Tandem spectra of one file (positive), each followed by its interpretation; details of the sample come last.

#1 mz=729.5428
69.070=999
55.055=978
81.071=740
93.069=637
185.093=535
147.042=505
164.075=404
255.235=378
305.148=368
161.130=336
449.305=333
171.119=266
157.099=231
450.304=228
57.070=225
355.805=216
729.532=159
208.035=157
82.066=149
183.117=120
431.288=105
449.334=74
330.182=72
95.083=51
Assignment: By mass alone: 69.070 C5H9+, 57.070 C4H9+. Retention 1400 s.

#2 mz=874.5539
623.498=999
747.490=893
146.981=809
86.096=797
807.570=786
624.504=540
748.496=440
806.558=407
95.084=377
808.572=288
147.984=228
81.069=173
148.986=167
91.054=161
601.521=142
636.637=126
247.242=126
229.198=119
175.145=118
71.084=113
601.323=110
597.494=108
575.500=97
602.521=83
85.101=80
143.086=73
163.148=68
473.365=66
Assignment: By mass alone: 163.148 C12H19+, 143.086 C11H11+, 91.054 C7H7+, 85.101 C6H13+. Retention 1400 s.

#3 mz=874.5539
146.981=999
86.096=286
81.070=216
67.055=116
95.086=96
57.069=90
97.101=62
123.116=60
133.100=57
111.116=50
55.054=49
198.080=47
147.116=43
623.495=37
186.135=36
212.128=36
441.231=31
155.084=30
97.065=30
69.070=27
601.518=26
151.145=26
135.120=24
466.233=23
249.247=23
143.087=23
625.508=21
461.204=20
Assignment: By mass alone: 86.096 C5H12N+, 81.070 C6H9+. Retention 1400 s.

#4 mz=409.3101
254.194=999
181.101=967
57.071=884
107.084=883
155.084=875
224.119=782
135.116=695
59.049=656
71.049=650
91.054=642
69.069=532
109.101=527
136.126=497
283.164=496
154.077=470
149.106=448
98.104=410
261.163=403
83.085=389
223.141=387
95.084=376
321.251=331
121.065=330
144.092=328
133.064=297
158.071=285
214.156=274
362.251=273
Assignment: Best ion formula, uncertain: C28H41O2+. The call may need more than this one scan. Retention 1400 s.
Peaks: 224.119 C16H16O+•; 181.101 C14H13+; 154.077 C12H10+•; 135.116 C10H15+; 121.065 C8H9O+; 109.101 C8H13+; 91.054 C7H7+; 83.085 C6H11+; 71.049 C4H7O+; 69.069 C5H9+; 59.049 C3H7O+; 57.071 C4H9+

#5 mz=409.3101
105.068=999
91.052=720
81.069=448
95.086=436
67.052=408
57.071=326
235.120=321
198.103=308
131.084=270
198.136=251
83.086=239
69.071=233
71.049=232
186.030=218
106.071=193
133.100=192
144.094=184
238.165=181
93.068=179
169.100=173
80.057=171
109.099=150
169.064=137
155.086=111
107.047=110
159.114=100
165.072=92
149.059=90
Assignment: Best ion formula, uncertain: C28H41O2+. The call may need more than this one scan. Retention 1400 s.

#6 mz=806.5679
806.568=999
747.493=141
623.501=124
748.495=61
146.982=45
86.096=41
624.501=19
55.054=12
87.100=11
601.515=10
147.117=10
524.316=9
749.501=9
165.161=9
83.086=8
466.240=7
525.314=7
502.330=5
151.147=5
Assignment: Best ion formula, uncertain: C44H82NNaO8P+. Likely class: Glycerophospholipids. Retention 1401 s.
Peaks: 806.568 precursor; 747.493 C41H73NaO8P+ (C3H9N lost); 147.117 C11H15+; 146.982 C2H5NaO4P+; 86.096 C5H12N+; 83.086 C6H11+; 55.054 C4H7+

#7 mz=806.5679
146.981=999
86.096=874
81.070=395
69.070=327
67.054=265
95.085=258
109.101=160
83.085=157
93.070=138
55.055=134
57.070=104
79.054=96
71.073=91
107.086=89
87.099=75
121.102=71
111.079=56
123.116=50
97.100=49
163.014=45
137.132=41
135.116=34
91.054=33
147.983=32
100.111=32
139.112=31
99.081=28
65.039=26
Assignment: C44H82NNaO8P+; most likely C44H82NO8P as [M+Na]+. No structure assigned. Likely class: Glycerophospholipids. Retention 1401 s.
Peaks: 146.981 C2H5NaO4P+; 137.132 C10H17+; 121.102 C9H13+; 109.101 C8H13+; 107.086 C8H11+; 95.085 C7H11+; 93.070 C7H9+; 86.096 C5H12N+; 83.085 C6H11+; 81.070 C6H9+; 79.054 C6H7+; 69.070 C5H9+; 67.054 C5H7+; 57.070 C4H9+; 55.055 C4H7+

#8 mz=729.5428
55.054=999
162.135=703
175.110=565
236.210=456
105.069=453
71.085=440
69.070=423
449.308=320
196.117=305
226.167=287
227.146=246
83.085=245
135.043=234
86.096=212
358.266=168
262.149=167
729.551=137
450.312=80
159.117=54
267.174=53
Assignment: By mass alone: 159.117 C12H15+, 86.096 C5H12N+, 69.070 C5H9+, 55.054 C4H7+. Retention 1401 s.

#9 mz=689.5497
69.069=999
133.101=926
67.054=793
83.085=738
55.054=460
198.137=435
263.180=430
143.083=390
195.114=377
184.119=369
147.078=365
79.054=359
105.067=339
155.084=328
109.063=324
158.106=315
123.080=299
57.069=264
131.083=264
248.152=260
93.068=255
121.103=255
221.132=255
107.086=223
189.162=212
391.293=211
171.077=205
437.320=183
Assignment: By mass alone: 171.077 C7H11N2O3+, 133.101 C10H13+, 123.080 C8H11O+, 79.054 C6H7+, 67.054 C5H7+, 55.054 C4H7+. Retention 1402 s.

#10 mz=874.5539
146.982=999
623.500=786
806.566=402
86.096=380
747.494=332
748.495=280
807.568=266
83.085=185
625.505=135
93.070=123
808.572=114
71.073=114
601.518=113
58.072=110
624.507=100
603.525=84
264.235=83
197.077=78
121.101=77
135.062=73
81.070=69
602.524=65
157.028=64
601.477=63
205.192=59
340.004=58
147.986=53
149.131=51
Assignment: By mass alone: 121.101 C9H13+, 93.070 C7H9+, 86.096 C5H12N+, 83.085 C6H11+, 81.070 C6H9+. Retention 1402 s.

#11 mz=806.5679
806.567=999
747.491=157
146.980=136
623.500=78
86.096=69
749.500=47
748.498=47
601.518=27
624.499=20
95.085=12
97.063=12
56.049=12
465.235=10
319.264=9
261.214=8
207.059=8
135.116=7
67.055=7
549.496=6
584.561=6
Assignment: Best ion formula, uncertain: C44H82NNaO8P+. Retention 1403 s.

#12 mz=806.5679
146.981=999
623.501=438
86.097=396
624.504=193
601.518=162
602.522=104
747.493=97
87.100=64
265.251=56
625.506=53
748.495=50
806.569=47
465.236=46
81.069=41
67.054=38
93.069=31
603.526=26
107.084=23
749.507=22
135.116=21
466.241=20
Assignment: Best ion formula, uncertain: C44H82NNaO8P+. Likely class: Glycerophospholipids. Retention 1403 s.
Peaks: 806.569 precursor; 747.493 C41H73NaO8P+ (C3H9N lost); 265.251 C16H34NaO+; 146.981 C2H5NaO4P+; 86.097 C5H12N+; 81.069 C6H9+

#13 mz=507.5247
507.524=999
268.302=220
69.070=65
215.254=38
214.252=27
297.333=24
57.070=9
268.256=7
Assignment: The ion is C33H67N2O+. This scan alone may not settle the call. Retention 1403 s.

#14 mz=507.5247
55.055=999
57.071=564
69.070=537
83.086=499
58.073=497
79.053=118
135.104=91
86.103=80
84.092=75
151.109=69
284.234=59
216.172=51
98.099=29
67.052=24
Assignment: C33H67N2O+; most likely C33H66N2O as [M+H]+. No structure assigned. This scan alone may not settle the call. Retention 1403 s.
Peaks: 83.086 C6H11+; 69.070 C5H9+; 57.071 C4H9+; 55.055 C4H7+
Candidates for C33H66N2O [M+H]+, with the chance of each: 18% CCCCCCCCC=CCCCCCCCCNC(=O)NCCCCCCCCCCCCCC (in silico); 82% other

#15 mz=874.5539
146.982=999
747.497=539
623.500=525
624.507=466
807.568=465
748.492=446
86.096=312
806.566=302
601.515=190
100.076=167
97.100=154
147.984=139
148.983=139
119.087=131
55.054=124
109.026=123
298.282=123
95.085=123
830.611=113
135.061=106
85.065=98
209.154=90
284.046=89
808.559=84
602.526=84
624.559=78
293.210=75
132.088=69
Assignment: By mass alone: 100.076 C5H10NO+, 86.096 C5H12N+, 85.065 C5H9O+, 55.054 C4H7+. Retention 1403 s.

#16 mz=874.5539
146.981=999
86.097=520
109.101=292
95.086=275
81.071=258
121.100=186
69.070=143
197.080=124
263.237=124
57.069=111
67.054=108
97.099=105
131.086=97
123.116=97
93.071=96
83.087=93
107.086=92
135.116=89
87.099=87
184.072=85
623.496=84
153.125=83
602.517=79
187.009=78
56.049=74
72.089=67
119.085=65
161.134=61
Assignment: By mass alone: 131.086 C10H11+, 119.085 C9H11+, 109.101 C8H13+, 107.086 C8H11+, 69.070 C5H9+, 56.049 C3H6N+. Retention 1403 s.

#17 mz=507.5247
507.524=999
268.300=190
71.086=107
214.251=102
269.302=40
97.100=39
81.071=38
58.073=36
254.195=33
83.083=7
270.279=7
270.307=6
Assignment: The ion is C33H67N2O+. This scan alone may not settle the call. Retention 1405 s.
Peaks: 507.524 precursor; 268.300 C18H38N+; 71.086 C5H11+

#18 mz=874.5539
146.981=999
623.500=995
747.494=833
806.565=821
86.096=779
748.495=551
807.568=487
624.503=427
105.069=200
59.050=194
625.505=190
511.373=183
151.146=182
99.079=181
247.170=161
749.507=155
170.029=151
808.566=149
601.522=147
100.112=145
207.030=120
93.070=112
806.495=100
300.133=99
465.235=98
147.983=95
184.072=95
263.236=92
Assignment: By mass alone: 100.112 C6H14N+, 93.070 C7H9+. Retention 1407 s.

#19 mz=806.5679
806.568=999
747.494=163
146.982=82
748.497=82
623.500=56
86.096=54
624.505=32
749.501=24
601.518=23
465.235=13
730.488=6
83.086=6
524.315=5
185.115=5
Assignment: Best ion formula, uncertain: C44H82NNaO8P+. Likely class: Glycerophospholipids. Retention 1408 s.
Peaks: 806.568 precursor; 747.494 C41H73NaO8P+ (C3H9N lost); 146.982 C2H5NaO4P+; 86.096 C5H12N+

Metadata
Sample origin: Tolypocladium inflatum
MS platform: 6545 Q-TOF LC/MS
Preparation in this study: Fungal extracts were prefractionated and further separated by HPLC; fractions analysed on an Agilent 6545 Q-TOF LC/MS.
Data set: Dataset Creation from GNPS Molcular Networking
